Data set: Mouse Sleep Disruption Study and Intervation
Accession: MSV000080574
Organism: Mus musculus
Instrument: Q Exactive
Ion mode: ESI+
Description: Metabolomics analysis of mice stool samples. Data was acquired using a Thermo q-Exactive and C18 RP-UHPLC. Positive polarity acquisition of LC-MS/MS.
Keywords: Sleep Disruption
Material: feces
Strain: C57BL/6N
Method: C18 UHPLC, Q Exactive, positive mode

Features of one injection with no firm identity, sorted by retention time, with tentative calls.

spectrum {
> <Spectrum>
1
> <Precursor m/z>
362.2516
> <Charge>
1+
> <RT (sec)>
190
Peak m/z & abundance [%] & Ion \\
327.217 & 18 & C18H31O5+ loss of H2O + NH3 \\
309.205 & 20 & C18H29O4+ loss of 2 H2O + NH3 \\
292.199 & 20 &  \\
291.195 & 100 & C18H27O3+ loss of H9NO3 \\
273.185 & 15 & C18H25O2+ loss of H11NO4 \\
149.096 & 15 & C10H13O+ \\
149.024 & 9 & C8H5O3+ \\
125.096 & 10 & C8H13O+ \\
123.081 & 28 & C8H11O+ \\
121.101 & 14 &  \\
119.086 & 11 & C9H11+ \\
109.101 & 12 & C8H13+ \\
107.086 & 16 & C8H11+ \\
99.080 & 13 & C6H11O+ \\
97.065 & 17 & C6H9O+ \\
95.086 & 17 & C7H11+ \\
93.070 & 15 & C7H9+ \\
83.086 & 9 & C6H11+ \\
81.070 & 27 & C6H9+ \\
69.070 & 9 & C5H9+ \\
67.055 & 10 & C5H7+ \\
57.070 & 15 & C4H9+ \\
}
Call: Tentatively delta14-9-PhytoF, CCC(O)C=CC(O)C1CC(O)C(CCCCCCCC(=O)O)O1 or a related isomer (C18H32O6, [M+NH4]+).
Candidates for C18H32O6 [M+NH4]+, with the chance of each: delta14-10-PhytoF, CCC(O)C=CC1OC(C(O)CCCCCCCC(=O)O)CC1O (0.13); delta14-9-PhytoF, CCC(O)C=CC(O)C1CC(O)C(CCCCCCCC(=O)O)O1 (0.09); delta10-13-PhytoF, CCC1OC(C(O)C=CC(O)CCCCCCCC(=O)O)CC1O (0.04); FA 18:2+4O, CCC(O)C1CC(O)C(C=CC(O)CCCCCCCC(=O)O)O1 (0.04); something else (0.70)

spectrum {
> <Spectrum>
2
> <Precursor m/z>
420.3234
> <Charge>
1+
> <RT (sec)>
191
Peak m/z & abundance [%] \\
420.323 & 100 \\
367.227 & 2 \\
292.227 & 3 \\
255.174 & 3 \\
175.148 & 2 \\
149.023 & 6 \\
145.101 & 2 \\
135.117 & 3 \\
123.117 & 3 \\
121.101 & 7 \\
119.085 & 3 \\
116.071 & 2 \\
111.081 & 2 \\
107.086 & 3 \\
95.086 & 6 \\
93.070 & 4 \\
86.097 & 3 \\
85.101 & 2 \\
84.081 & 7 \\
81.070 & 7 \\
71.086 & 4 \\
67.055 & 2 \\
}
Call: By mass alone: 145.101 C11H13+, 135.117 C10H15+, 123.117 C9H15+, 119.085 C9H11+, 116.071 C5H10NO2+, 107.086 C8H11+, 95.086 C7H11+, 93.070 C7H9+, 86.097 C5H12N+, 85.101 C6H13+, 84.081 C5H10N+, 81.070 C6H9+, 71.086 C5H11+, 67.055 C5H7+. Often a marker: 86.097 (leucine or isoleucine immonium), 84.081 (lysine or pipecolate immonium); isomers are possible. Candidate ion formulas, none certain: C24H42N3O3+ 0.21.

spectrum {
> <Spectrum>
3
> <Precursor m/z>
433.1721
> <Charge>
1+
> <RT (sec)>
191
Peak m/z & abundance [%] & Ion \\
433.175 & 89 & C23H26N2NaO5+ precursor \\
195.100 & 5 & C9H16NaO3+ \\
147.117 & 11 & C11H15+ \\
146.081 & 22 & C6H12NO3+ \\
145.101 & 8 & C11H13+ \\
128.071 & 5 & C6H10NO2+ \\
125.096 & 10 & C8H13O+ \\
124.039 & 95 & C6H6NO2+ \\
123.055 & 100 & C6H7N2O+ \\
121.101 & 8 &  \\
109.101 & 12 & C8H13+ \\
107.085 & 8 & C8H11+ \\
105.070 & 9 & C8H9+ \\
104.107 & 7 & C5H14NO+ \\
99.080 & 8 & C6H11O+ \\
97.101 & 8 & C7H13+ \\
95.086 & 11 & C7H11+ \\
85.065 & 9 & C5H9O+ \\
83.086 & 9 & C6H11+ \\
81.070 & 17 & C6H9+ \\
70.066 & 9 & C4H8N+ \\
69.070 & 14 & C5H9+ \\
}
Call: Tentatively COc1cc(C=CC(=O)NCCCCNC(=O)C=Cc2ccc(O)cc2)ccc1O (C23H26N2O5, [M+Na]+). This ion alone may not settle the call.

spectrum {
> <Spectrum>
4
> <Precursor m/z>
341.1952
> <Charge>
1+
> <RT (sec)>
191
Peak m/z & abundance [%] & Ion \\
341.194 & 100 & C16H30NaO6+ precursor \\
323.182 & 4 & C16H28NaO5+ loss of H2O \\
322.202 & 2 &  \\
305.175 & 4 &  \\
287.164 & 5 &  \\
243.109 & 20 &  \\
234.103 & 3 &  \\
137.060 & 3 & C8H9O2+ \\
126.091 & 24 &  \\
119.085 & 3 & C9H11+ \\
109.101 & 5 & C8H13+ \\
107.086 & 3 & C8H11+ \\
95.086 & 5 & C7H11+ \\
95.049 & 2 & C6H7O+ \\
93.070 & 7 & C7H9+ \\
88.040 & 2 &  \\
87.044 & 2 & C4H7O2+ \\
83.086 & 9 & C6H11+ \\
81.070 & 5 & C6H9+ \\
72.081 & 3 &  \\
69.070 & 4 & C5H9+ \\
55.055 & 6 & C4H7+ \\
}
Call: Likely formula C16H30O6 ([M+Na]+, ion C16H30NaO6+). This ion alone may not settle the call.

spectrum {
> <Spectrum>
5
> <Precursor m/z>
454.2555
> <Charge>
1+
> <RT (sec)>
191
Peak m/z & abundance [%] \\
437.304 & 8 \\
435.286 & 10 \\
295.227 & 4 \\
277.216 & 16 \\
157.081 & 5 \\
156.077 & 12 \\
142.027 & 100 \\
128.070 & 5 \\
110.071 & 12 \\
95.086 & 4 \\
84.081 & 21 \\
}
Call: By mass alone: 84.081 C5H10N+. Often a marker: 84.081 (lysine or pipecolate immonium); isomers are possible. Candidate ion formulas, none certain: C22H36N3O7+ 0.10.

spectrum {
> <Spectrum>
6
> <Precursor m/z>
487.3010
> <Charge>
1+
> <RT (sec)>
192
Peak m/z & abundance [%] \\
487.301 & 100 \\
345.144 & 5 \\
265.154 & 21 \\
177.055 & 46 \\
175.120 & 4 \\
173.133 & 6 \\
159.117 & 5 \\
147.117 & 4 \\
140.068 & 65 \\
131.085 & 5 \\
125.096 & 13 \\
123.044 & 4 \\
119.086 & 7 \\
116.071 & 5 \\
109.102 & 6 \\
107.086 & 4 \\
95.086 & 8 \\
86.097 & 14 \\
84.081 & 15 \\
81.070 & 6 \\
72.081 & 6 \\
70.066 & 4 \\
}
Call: By mass alone: 173.133 C13H17+, 159.117 C12H15+, 147.117 C11H15+, 131.085 C10H11+, 119.086 C9H11+, 116.071 C5H10NO2+, 109.102 C8H13+, 107.086 C8H11+, 95.086 C7H11+, 86.097 C5H12N+, 84.081 C5H10N+, 81.070 C6H9+, 72.081 C4H10N+, 70.066 C4H8N+. Often a marker: 86.097 (leucine or isoleucine immonium), 84.081 (lysine or pipecolate immonium); isomers are possible.

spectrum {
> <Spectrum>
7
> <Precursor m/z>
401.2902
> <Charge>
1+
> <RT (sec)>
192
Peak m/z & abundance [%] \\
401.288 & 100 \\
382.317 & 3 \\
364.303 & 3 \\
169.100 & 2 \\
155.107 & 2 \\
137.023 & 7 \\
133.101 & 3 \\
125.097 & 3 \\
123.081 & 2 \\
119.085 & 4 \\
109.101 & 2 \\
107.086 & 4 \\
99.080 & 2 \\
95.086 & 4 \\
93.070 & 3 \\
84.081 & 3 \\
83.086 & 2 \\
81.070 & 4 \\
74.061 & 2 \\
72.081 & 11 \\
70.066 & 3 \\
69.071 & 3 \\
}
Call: By mass alone: 155.107 C9H15O2+, 133.101 C10H13+, 125.097 C8H13O+, 119.085 C9H11+, 109.101 C8H13+, 107.086 C8H11+, 95.086 C7H11+, 93.070 C7H9+, 84.081 C5H10N+, 83.086 C6H11+, 81.070 C6H9+, 74.061 C3H8NO+, 72.081 C4H10N+, 70.066 C4H8N+, 69.071 C5H9+. Often a marker: 84.081 (lysine or pipecolate immonium), 70.066 (proline immonium); isomers are possible.

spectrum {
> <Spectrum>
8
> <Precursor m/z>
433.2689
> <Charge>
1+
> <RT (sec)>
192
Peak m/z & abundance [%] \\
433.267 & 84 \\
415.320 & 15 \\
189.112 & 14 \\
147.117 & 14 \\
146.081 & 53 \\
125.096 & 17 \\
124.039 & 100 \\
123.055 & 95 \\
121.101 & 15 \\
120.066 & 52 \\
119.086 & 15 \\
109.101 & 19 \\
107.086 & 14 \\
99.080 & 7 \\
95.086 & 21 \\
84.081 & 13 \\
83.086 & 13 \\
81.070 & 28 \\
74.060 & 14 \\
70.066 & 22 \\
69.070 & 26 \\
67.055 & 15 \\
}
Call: By mass alone: 147.117 C11H15+, 146.081 C6H12NO3+, 120.066 C4H10NO3+, 119.086 C9H11+, 109.101 C8H13+, 107.086 C8H11+, 95.086 C7H11+, 84.081 C5H10N+, 83.086 C6H11+, 81.070 C6H9+, 74.060 C3H8NO+, 70.066 C4H8N+, 69.070 C5H9+, 67.055 C5H7+. Often a marker: 70.066 (proline immonium); isomers are possible. Candidate ion formulas, none certain: C24H37N2O5+ 0.17.

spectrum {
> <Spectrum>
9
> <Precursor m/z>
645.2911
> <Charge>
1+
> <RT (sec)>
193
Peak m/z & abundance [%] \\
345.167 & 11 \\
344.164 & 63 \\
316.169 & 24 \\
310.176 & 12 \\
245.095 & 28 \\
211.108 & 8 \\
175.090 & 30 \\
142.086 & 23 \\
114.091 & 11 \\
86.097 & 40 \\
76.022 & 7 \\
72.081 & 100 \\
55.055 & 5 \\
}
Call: By mass alone: 86.097 C5H12N+, 72.081 C4H10N+. Often a marker: 86.097 (leucine or isoleucine immonium); isomers are possible.

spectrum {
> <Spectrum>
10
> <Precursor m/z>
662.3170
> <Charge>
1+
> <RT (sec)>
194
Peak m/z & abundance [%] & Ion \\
457.247 & 19 &  \\
345.167 & 13 &  \\
344.164 & 94 & C23H22NO2+ \\
316.169 & 22 & C22H22NO+ \\
310.175 & 15 & C15H24N3O4+ \\
245.096 & 45 & C18H13O+ \\
175.090 & 29 &  \\
142.087 & 19 & C7H12NO2+ \\
114.092 & 9 & C6H12NO+ \\
104.053 & 7 &  \\
86.097 & 46 & C5H12N+ \\
76.022 & 8 &  \\
72.081 & 100 & C4H10N+ \\
55.055 & 7 & C4H7+ \\
}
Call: Ion formula probably C35H44N5O8+. This ion alone may not settle the call.

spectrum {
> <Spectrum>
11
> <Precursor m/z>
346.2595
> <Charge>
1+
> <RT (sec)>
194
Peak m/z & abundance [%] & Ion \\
346.260 & 20 & C18H36NO5+ precursor \\
293.211 & 9 & C18H29O3+ loss of 2 H2O + NH3 \\
275.201 & 7 & C18H27O2+ loss of H9NO3 \\
232.155 & 6 & C11H22NO4+ \\
211.133 & 5 &  \\
173.117 & 11 & C9H17O3+ \\
160.133 & 14 & C8H18NO2+ \\
155.107 & 5 & C9H15O2+ \\
142.122 & 5 & C8H16NO+ \\
139.112 & 5 & C9H15O+ \\
133.101 & 5 & C10H13+ \\
123.081 & 4 & C8H11O+ \\
121.102 & 5 &  \\
109.101 & 5 & C8H13+ \\
107.086 & 5 & C8H11+ \\
99.081 & 6 & C6H11O+ \\
95.086 & 5 & C7H11+ \\
93.070 & 4 & C7H9+ \\
81.070 & 6 & C6H9+ \\
60.045 & 100 & C2H6NO+ \\
}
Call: Ion formula probably C18H36NO5+. A better scan would help confirm this.

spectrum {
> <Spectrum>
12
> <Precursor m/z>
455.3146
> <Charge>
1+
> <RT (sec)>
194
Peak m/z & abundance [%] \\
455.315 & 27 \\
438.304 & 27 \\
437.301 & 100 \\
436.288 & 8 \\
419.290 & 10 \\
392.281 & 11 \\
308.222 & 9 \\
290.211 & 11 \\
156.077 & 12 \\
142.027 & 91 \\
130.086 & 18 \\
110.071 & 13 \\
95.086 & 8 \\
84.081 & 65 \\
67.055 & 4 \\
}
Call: By mass alone: 95.086 C7H11+, 84.081 C5H10N+. Often a marker: 84.081 (lysine or pipecolate immonium); isomers are possible.

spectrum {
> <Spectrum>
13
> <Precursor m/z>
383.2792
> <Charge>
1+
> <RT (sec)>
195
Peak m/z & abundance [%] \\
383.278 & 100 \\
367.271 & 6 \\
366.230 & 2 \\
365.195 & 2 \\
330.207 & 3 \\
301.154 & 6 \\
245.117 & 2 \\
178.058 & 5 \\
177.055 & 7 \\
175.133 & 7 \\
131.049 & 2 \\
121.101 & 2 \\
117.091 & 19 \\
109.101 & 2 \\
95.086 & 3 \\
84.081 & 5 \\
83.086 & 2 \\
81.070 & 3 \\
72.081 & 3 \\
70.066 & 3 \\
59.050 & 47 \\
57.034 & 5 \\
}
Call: By mass alone: 95.086 C7H11+, 84.081 C5H10N+, 83.086 C6H11+, 81.070 C6H9+, 72.081 C4H10N+, 70.066 C4H8N+, 59.050 C3H7O+, 57.034 C3H5O+.

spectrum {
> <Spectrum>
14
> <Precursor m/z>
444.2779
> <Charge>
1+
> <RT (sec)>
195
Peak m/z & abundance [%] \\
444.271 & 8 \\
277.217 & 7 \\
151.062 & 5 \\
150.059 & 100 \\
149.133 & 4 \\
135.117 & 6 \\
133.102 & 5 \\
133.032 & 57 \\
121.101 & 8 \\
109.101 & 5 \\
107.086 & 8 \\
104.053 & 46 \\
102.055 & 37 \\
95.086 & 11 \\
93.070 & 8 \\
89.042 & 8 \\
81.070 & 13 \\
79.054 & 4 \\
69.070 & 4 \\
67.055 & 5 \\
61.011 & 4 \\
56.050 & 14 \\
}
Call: Candidate ion formulas, none certain: C23H42NO5S+ 0.81. Under C23H42NO5S+: assigned ions: 277.217 C18H29O2+, 150.059 C5H12NO2S+, 149.133 C11H17+, 135.117 C10H15+, 133.102 C10H13+, 133.032 C5H9O2S+, 109.101 C8H13+, 107.086 C8H11+, 104.053 C4H10NS+, 102.055 C4H8NO2+, 95.086 C7H11+, 93.070 C7H9+, 89.042 C4H9S+, 81.070 C6H9+, 79.054 C6H7+, 69.070 C5H9+, 67.055 C5H7+, 61.011 C2H5S+, 56.050 C3H6N+.

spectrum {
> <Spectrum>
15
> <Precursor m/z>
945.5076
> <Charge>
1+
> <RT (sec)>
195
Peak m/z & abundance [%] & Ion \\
457.368 & 24 & C30H49O3+ \\
439.357 & 65 & C30H47O2+ \\
421.347 & 69 & C30H45O+ \\
219.174 & 23 & C15H23O+ \\
203.180 & 26 & C15H23+ \\
201.164 & 35 & C15H21+ \\
189.164 & 38 & C14H21+ \\
187.149 & 23 & C14H19+ \\
175.148 & 26 & C13H19+ \\
159.029 & 23 & C6H7O5+ \\
149.133 & 34 & C11H17+ \\
147.117 & 23 & C11H15+ \\
141.018 & 100 & C6H5O4+ \\
135.117 & 28 & C10H15+ \\
133.101 & 25 & C10H13+ \\
121.101 & 34 &  \\
115.039 & 24 & C5H7O3+ \\
109.101 & 39 & C8H13+ \\
107.086 & 24 & C8H11+ \\
97.029 & 61 & C5H5O2+ \\
95.086 & 42 & C7H11+ \\
85.029 & 47 & C4H5O2+ \\
}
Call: Likely formula C47H76O19 ([M+H]+, ion C47H77O19+).
Candidates for C47H76O19 [M+H]+, with the chance of each: Kudzusaponin SA2, CC1(C)CC2C3=CCC4C5(C)CCC(OC6OC(C(=O)O)C(O)C(O)C6OC6OC(CO)C(O)C(O)C6O)C(C)(CO)C5CCC4(C)C3(C)CCC2(C)C(OC2OCC(O)C(O)C2O)C1O (0.15); something else (0.85)
